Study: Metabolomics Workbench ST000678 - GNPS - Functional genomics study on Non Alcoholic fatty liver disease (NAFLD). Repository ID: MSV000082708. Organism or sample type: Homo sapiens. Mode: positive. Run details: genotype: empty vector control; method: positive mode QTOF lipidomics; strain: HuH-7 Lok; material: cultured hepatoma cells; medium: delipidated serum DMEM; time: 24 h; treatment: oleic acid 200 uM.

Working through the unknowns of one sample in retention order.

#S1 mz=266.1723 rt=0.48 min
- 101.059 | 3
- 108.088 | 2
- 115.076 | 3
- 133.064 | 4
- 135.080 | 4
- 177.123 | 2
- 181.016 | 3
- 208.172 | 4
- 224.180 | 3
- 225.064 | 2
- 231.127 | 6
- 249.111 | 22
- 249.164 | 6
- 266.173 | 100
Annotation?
The ion is C13H25NNaO3+. Another ion of the same compound would help confirm this.

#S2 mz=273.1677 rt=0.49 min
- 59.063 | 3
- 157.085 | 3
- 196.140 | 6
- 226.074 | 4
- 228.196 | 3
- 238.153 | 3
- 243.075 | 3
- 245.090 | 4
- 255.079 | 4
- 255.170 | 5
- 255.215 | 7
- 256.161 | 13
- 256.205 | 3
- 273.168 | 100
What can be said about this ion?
No confident match or formula.

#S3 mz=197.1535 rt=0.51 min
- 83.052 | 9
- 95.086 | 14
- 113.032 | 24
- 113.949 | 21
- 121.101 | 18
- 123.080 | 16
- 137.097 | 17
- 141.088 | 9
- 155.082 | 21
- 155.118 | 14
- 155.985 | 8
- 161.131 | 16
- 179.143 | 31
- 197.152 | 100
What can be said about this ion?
The ion is C12H21O2+.

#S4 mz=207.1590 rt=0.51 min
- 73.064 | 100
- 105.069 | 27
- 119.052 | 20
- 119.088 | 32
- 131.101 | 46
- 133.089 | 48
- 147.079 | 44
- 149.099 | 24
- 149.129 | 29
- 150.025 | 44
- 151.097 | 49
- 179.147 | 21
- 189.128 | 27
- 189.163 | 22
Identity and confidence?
Neutral losses: C4H8 to 151.097.

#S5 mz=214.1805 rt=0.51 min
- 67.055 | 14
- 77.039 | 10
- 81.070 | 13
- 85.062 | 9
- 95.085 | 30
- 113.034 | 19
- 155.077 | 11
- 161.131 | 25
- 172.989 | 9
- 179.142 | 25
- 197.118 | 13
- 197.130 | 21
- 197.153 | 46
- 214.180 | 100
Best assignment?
The ion is C12H24NO2+.

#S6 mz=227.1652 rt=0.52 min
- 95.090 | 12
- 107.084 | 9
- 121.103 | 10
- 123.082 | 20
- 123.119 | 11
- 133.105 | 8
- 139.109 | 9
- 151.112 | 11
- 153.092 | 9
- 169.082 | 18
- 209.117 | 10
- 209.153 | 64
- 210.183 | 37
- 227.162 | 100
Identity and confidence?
Neutral losses: H2O to 209.153. Low-mass fragments fit 153.092 C9H13O2+, 151.112 C10H15O+.

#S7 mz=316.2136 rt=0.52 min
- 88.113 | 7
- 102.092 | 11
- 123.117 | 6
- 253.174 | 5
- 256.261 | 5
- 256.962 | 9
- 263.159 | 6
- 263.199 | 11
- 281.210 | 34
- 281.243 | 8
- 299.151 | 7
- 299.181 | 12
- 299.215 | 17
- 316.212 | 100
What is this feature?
Low-mass fragments fit 123.117 C9H15+, 102.092 C5H12NO+.

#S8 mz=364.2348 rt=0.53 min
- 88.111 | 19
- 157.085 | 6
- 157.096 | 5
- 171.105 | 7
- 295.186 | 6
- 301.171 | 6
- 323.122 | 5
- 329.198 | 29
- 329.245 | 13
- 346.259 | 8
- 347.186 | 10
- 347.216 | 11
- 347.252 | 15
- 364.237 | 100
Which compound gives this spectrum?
Neutral losses: H2O + NH3 to 329.198. Low-mass fragments fit 88.111 C5H14N+.
